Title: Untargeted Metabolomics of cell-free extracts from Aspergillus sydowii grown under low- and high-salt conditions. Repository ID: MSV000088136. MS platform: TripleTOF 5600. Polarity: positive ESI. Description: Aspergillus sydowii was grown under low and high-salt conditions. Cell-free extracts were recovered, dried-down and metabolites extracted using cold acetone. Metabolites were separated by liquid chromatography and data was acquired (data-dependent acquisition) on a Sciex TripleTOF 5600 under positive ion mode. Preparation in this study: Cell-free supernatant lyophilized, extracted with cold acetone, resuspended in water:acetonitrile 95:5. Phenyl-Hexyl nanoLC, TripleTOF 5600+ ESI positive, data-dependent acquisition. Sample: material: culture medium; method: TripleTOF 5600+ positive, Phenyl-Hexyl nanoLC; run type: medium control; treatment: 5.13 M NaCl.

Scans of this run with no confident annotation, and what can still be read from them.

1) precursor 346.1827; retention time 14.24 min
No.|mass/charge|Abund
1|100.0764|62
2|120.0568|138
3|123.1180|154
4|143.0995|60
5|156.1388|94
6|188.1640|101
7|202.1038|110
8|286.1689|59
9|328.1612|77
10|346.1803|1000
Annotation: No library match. No confident formula. By mass alone: 123.1180 C9H15+.

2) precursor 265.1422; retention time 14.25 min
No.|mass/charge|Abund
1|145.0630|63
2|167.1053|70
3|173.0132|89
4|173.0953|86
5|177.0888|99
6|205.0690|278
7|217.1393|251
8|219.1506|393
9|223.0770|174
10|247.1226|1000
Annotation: Ion formula C15H21O4+; adduct and structure open. A better scan would help confirm this. Some main peaks are unassigned, so the spectrum may be mixed.

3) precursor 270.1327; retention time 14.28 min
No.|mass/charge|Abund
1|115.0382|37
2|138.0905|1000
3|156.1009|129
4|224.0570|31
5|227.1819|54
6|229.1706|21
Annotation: Fragments: 156.1009 C8H14NO2+, 138.0905 C8H12NO+. Tentative composition C13H20NO5+.

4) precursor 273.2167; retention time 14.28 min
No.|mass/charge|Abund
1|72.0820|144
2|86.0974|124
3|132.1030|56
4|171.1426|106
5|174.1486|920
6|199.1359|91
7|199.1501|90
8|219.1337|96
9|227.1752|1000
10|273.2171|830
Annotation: Fragment formulas: 227.1752 C12H23N2O2+, 174.1486 C9H20NO2+, 86.0974 C5H12N+, 72.0820 C4H10N+. C14H29N2O3+; most likely C14H28N2O3 as [M+H]+. No structure assigned. Likely class: Carboxylic acids and derivatives.
Ranked candidates for C14H28N2O3 [M+H]+: 10% CCCCOC(=O)C(NC(=O)C(N)C(C)C)C(C)C (in silico); 90% something else

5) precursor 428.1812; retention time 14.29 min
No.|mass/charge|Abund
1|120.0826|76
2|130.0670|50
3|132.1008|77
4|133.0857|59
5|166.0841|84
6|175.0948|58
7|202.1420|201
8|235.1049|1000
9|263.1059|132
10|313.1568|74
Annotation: Fragments: 263.1059 C18H15O2+, 202.1420 C10H20NO3+, 132.1008 C6H14NO2+. Likely Asp-Phe-Phe, NC(CC(=O)O)C(=O)NC(Cc1ccccc1)C(=O)NC(Cc1ccccc1)C(=O)O or a close isomer (C22H25N3O6, [M+H]+). Likely class: Polypeptides.
Ranked candidates for C22H25N3O6 [M+H]+: 72% Asp-Phe-Phe, NC(CC(=O)O)C(=O)NC(Cc1ccccc1)C(=O)NC(Cc1ccccc1)C(=O)O; 28% something else

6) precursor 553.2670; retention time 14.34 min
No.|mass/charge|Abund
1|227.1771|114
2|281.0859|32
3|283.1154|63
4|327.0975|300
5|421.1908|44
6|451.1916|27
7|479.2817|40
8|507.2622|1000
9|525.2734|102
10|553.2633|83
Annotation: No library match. No confident formula. Losses from the precursor: CO to 525.2734, CH2O2 to 507.2622.

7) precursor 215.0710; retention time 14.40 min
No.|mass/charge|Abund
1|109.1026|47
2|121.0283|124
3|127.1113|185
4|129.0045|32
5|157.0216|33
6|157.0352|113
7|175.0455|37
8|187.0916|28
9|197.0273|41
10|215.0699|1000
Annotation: Tentative composition C13H11O3+. A better scan would help confirm this.

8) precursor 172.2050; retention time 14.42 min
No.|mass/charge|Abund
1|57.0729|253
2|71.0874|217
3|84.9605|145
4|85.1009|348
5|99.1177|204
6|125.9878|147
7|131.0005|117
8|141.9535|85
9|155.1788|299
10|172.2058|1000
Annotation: Peaks explained: 155.1788 C11H23+, 99.1177 C7H15+, 85.1009 C6H13+. Ion formula C11H26N+; adduct and structure open.
